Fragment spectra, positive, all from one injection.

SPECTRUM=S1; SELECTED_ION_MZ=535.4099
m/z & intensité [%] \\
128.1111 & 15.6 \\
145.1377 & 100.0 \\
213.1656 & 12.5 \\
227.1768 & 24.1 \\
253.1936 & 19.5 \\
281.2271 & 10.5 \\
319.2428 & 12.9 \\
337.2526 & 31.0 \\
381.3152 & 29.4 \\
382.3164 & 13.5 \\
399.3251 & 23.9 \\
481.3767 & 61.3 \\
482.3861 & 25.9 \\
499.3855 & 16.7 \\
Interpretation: Composition C31H55N2O5+; not identified further. Retention time: 4.7 min.

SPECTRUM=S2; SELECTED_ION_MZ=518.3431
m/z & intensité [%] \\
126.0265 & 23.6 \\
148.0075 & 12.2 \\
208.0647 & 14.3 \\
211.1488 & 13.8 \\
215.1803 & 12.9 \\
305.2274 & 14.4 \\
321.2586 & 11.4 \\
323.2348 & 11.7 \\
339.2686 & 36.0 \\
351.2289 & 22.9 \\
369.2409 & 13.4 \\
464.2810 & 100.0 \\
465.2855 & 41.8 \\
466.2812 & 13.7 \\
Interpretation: No annotation. Retention time: 4.8 min.

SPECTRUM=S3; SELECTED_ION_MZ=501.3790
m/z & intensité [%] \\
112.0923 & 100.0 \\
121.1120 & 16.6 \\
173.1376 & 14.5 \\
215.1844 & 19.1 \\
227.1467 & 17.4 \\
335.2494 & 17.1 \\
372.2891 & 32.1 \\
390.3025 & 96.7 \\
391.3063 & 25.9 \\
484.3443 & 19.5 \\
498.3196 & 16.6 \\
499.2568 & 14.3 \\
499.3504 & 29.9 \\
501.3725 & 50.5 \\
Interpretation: Unknown. Retention time: 5.1 min.

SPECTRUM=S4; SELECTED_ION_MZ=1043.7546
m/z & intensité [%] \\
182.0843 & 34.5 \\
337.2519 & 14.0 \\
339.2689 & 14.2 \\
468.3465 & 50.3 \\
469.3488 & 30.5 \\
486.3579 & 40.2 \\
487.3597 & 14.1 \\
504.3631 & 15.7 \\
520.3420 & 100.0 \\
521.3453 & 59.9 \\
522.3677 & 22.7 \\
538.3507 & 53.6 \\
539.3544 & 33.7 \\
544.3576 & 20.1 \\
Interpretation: Best ion formula, uncertain: C60H103N2O12+. Another ion of the same compound would help confirm this. Much of the strong signal is not assigned to this ion. Retention time: 5.2 min.

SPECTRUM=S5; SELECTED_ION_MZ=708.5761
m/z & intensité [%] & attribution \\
282.2794 & 12.1 & C18H36NO+ \\
300.2899 & 20.0 & C18H38NO2+ \\
301.2940 & 4.2 &  \\
318.2988 & 100.0 & C18H40NO3+ \\
319.3022 & 21.0 &  \\
Interpretation: Best ion formula, uncertain: C42H78NO7+. Estimated probability 0.80. Retention time: 5.3 min.

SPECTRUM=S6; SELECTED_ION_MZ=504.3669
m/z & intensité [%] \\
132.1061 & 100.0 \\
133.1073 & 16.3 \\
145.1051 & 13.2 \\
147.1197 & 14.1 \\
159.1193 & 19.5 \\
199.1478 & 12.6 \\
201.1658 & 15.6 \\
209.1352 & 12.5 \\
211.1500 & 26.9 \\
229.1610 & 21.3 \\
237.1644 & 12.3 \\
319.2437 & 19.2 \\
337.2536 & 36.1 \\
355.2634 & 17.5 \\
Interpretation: Composition C30H50NO5+; not identified further. Much of the strong signal is not assigned to this ion. Retention time: 5.5 min.

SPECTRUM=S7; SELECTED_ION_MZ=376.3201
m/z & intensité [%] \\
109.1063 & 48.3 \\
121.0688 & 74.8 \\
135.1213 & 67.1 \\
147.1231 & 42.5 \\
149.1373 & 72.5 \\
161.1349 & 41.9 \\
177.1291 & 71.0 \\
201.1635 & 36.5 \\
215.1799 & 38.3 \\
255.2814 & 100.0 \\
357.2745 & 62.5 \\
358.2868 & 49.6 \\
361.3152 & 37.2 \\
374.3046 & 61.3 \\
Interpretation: Composition C24H42NO2+; not identified further. Much of the strong signal is not assigned to this ion. Retention time: 5.9 min.

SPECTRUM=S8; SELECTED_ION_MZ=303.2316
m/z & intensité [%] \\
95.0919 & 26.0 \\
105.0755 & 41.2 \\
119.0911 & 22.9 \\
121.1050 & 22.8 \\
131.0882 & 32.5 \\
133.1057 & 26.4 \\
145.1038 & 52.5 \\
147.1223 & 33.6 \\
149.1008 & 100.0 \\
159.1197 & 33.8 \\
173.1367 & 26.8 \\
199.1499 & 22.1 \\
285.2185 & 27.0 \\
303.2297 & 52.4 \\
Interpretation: Composition C20H31O2+; not identified further. Much of the strong signal is not assigned to this ion. Retention time: 6.0 min.

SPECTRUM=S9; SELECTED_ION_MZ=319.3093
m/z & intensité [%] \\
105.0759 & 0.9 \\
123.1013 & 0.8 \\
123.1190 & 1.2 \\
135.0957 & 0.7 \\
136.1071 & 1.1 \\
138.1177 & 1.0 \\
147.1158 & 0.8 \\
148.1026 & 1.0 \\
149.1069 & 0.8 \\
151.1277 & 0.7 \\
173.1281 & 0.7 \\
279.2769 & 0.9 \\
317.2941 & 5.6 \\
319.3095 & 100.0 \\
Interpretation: Best ion formula, uncertain: C21H39N2+. Retention time: 6.1 min.

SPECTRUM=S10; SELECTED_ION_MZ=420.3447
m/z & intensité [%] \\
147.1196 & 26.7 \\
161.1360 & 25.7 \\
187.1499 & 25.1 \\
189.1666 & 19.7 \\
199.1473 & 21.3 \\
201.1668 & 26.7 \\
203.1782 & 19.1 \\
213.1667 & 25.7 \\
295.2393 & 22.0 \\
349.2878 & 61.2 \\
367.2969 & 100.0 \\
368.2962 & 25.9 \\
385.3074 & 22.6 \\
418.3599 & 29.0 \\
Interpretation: Best ion formula, uncertain: C26H46NO3+. Retention time: 6.3 min.

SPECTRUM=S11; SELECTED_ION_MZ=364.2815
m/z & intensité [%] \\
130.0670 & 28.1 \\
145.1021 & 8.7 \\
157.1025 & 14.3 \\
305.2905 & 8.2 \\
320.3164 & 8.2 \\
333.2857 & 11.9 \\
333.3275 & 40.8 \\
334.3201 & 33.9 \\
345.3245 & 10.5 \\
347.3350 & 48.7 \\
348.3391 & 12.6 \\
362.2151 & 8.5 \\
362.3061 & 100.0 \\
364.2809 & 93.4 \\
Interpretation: Composition C20H39NNaO3+; not identified further. Another ion of the same compound would help confirm this. Much of the strong signal is not assigned to this ion. Retention time: 6.4 min.

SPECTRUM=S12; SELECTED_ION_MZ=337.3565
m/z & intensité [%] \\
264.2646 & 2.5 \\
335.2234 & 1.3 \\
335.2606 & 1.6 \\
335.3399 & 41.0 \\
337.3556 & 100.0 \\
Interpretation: Best ion formula, uncertain: C22H45N2+. Retention time: 6.7 min.

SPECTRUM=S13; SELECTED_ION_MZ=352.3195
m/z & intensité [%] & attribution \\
184.0769 & 10.2 &  \\
252.2690 & 12.0 & C17H34N+ \\
264.2685 & 100.0 & C18H34N+ loss of C4H8O2 \\
265.2721 & 17.4 &  \\
282.2802 & 7.3 & C18H36NO+ loss of C4H6O \\
350.3607 & 6.2 &  \\
Interpretation: Likely the lipid Cer 22:1;O2 (C22H43NO3, [M+H-H2O]+). Estimated probability 0.77. Retention time: 6.8 min.

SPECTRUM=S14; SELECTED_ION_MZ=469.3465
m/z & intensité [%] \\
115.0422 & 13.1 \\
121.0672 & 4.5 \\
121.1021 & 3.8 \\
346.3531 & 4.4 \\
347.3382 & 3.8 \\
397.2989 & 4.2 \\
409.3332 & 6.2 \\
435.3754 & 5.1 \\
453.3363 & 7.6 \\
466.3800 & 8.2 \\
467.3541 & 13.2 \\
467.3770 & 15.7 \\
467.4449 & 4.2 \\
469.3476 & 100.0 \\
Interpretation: Low-mass fragments fit 121.1021 C9H13+. Retention time: 6.9 min.

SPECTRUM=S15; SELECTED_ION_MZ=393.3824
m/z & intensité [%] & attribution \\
109.0822 & 19.5 &  \\
110.0899 & 4.5 &  \\
361.3560 & 92.8 & C24H45N2+ loss of CH4O \\
362.3586 & 27.7 &  \\
363.3605 & 2.8 &  \\
375.3697 & 18.2 &  \\
376.3672 & 4.6 &  \\
391.3261 & 9.9 &  \\
391.4026 & 4.0 &  \\
393.3815 & 100.0 & precursor \\
Interpretation: Best ion formula, uncertain: C25H49N2O+. Estimated probability 0.73. Retention time: 6.9 min.

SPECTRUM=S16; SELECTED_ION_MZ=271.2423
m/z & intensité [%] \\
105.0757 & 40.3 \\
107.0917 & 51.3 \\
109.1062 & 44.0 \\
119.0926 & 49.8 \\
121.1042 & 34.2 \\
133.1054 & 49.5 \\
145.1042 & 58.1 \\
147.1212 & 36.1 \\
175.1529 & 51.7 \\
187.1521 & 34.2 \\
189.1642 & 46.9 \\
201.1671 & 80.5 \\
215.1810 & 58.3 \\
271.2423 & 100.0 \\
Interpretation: Best ion formula, uncertain: C20H31+. This spectrum alone may not be enough to confirm it. Much of the strong signal is not assigned to this ion. Retention time: 7.0 min.

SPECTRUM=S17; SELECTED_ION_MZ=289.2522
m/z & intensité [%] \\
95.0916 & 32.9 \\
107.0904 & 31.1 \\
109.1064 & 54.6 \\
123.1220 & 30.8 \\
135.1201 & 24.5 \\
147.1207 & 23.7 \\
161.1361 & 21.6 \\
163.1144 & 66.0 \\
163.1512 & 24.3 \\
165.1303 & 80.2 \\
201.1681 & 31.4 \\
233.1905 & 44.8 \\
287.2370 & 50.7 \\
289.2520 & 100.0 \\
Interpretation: Composition C20H33O+; not identified further. Much of the strong signal is not assigned to this ion. Retention time: 7.1 min.

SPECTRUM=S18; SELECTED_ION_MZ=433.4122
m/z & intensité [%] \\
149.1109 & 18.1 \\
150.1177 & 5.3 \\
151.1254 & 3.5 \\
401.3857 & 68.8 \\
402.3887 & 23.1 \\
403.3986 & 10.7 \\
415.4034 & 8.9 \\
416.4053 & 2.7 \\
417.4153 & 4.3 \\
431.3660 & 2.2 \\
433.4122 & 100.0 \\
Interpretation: Losses from the precursor: H2O to 415.4034, CH4O to 401.3857. Retention time: 7.1 min.

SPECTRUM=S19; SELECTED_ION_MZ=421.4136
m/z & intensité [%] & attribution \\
109.0809 & 8.9 &  \\
110.0894 & 2.0 &  \\
389.3871 & 61.8 & C26H49N2+ loss of CH4O \\
390.3906 & 22.4 &  \\
391.3969 & 3.2 &  \\
401.3978 & 2.4 &  \\
402.3831 & 2.1 &  \\
403.3991 & 7.2 &  \\
404.4007 & 3.7 &  \\
419.3987 & 8.1 &  \\
419.4349 & 12.5 &  \\
421.4124 & 100.0 & precursor \\
Interpretation: Best ion formula, uncertain: C27H53N2O+. Estimated probability 0.51. Retention time: 7.3 min.

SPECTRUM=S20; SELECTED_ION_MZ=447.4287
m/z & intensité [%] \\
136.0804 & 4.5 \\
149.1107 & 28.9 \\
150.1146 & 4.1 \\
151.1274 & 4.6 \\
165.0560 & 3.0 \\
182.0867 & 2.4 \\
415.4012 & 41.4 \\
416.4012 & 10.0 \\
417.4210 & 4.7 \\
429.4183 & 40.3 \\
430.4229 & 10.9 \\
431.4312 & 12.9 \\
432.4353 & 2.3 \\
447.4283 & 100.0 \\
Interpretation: Losses from the precursor: H2O to 429.4183, CH2O to 417.4210. Retention time: 7.3 min.

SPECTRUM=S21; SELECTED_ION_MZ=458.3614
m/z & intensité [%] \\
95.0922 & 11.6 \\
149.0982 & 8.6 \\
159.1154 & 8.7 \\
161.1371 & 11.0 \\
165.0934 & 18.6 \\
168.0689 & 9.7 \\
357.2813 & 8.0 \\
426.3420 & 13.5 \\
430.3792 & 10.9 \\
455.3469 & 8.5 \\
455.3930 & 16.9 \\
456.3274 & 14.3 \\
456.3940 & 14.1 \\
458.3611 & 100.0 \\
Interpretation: Best ion formula, uncertain: C29H48NO3+. Retention time: 7.3 min.

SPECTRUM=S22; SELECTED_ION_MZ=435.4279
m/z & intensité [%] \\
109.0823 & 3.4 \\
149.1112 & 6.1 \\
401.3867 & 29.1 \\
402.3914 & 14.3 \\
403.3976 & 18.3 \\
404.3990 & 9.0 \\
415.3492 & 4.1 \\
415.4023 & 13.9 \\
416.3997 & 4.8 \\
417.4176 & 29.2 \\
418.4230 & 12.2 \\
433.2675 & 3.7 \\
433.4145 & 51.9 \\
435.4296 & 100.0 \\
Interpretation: Losses from the precursor: H2O to 417.4176. Candidate ion formulas, none certain: C28H55N2O+ 0.82. The first would be C28H54N2O as [M+H]+. If C28H55N2O+: fragments: 417.4176 C28H53N2+, 401.3867 C27H49N2+. Retention time: 7.4 min.

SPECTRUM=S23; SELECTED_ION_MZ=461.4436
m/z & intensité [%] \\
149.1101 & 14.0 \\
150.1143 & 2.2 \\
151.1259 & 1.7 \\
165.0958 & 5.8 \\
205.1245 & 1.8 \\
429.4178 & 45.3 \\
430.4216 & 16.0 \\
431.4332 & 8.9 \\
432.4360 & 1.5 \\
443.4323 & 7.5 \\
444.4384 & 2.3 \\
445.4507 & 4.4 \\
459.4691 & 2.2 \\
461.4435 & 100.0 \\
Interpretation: Losses from the precursor: CH2O to 431.4332, CH4O to 429.4178. Retention time: 7.6 min.

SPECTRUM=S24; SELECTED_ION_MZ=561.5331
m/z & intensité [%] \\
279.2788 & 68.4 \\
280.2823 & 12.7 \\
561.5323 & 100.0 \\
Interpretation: Candidate ion formulas, none certain: C36H69N2O2+ 0.90. The first would be C36H68N2O2 as [M+H]+. Retention time: 7.8 min.

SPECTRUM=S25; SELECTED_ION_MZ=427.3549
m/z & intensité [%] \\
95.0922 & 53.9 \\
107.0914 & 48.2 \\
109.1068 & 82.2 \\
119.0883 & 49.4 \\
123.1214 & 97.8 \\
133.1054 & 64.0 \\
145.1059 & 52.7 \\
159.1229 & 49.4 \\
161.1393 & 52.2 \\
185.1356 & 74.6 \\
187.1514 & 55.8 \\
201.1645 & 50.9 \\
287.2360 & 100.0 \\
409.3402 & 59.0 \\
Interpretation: Best ion formula, uncertain: C29H47O2+. This scan alone may not settle the call. Much of the strong signal is not assigned to this ion. Retention time: 7.8 min.

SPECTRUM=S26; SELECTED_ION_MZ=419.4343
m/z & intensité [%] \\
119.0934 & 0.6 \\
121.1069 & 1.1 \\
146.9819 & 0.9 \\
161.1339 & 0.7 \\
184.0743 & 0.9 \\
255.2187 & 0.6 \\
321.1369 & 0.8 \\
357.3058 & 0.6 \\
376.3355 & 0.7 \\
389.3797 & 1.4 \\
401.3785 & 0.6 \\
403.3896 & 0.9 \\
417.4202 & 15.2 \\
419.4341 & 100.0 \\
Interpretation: Candidate ion formulas, none certain: C28H55N2+ 0.11. Retention time: 7.8 min.

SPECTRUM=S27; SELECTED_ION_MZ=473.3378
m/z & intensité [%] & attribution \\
149.1155 & 25.0 &  \\
159.0583 & 12.9 &  \\
178.0524 & 62.6 &  \\
192.0754 & 18.7 &  \\
201.0665 & 27.8 & C11H9N2O2+ \\
264.2638 & 34.9 &  \\
423.3029 & 100.0 & C27H39N2O2+ loss of CH6O2 \\
424.2973 & 26.0 &  \\
441.3081 & 87.0 & C27H41N2O3+ loss of CH4O \\
442.3122 & 30.7 &  \\
455.3241 & 25.9 & C28H43N2O3+ loss of H2O \\
456.3311 & 16.7 &  \\
457.4445 & 51.5 &  \\
471.3811 & 14.2 &  \\
Interpretation: C28H45N2O4+; most likely C28H44N2O4 as [M+H]+. No structure assigned. Class: Steroids and steroid derivatives. Estimated probability 0.70. Retention time: 8.1 min.
Candidates for C28H44N2O4 [M+H]+, with the chance of each: CCOc1cnn(CC(=O)C2CCC3C4CCC5CC(C)(O)CCC5(COC)C4CCC23C)c1 (0.39); CCOc1cnn(CC(=O)C2CCC3C4CCC5CC(O)(COC)CCC5(C)C4CCC23C)c1 (0.15); something else (0.46)

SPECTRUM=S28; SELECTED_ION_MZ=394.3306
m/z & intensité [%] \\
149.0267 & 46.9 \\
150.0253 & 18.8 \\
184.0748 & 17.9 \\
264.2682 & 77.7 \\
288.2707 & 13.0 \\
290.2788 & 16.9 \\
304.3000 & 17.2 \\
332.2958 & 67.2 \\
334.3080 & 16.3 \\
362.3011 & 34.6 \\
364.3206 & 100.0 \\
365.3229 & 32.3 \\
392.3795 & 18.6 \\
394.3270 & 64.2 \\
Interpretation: Losses from the precursor: CH2O to 364.3206. Candidate ion formulas, none certain: C24H44NO3+ 0.63. The first would be C24H43NO3 as [M+H]+. If C24H44NO3+: peaks explained: 364.3206 C23H42NO2+, 332.2958 C22H38NO+, 304.3000 C21H38N+, 288.2707 C20H34N+, 264.2682 C18H34N+. Retention time: 8.2 min.

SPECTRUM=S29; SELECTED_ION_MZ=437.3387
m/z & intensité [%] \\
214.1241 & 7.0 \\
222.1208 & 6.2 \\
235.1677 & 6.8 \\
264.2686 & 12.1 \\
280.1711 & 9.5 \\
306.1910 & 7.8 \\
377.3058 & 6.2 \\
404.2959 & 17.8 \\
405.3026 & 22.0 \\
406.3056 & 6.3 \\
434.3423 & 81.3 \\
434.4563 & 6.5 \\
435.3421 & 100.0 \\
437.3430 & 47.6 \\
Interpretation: Best ion formula, uncertain: C28H46NaO2+. Another ion of the same compound would help confirm this. Much of the strong signal is not assigned to this ion. Retention time: 8.2 min.

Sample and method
Source given for the study: animalia
MS platform: maXis
Preparation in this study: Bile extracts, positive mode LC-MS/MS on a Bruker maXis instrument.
Material: bile
Method: positive mode LC-MS/MS, maXis
Dataset: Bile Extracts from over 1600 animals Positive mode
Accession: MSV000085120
